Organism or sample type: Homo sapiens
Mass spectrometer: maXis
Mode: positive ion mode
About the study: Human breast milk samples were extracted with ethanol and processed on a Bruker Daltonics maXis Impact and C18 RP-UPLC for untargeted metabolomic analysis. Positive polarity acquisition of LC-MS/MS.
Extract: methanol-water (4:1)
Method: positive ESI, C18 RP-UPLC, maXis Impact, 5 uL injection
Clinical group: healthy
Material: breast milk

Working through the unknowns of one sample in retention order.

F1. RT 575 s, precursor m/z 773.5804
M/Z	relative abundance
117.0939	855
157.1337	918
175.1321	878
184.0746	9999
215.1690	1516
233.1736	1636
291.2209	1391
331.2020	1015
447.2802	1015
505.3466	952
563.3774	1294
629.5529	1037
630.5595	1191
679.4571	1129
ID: Assigned ions: 630.5595 C37H77NO4P+, 233.1736 C12H25O4+, 157.1337 C8H17N2O+. Best ion formula, uncertain: C42H82N2O8P+.

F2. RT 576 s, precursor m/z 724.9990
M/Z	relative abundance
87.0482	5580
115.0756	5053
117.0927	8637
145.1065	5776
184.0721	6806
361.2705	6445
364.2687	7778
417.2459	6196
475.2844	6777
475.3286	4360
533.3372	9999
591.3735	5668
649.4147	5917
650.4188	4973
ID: By mass alone: 115.0756 C6H11O2+.

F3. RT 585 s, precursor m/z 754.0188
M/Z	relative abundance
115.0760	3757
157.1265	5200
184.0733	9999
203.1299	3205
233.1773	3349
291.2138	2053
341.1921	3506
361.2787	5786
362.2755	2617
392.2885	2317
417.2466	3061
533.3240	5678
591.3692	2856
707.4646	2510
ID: By mass alone: 115.0760 C6H11O2+.
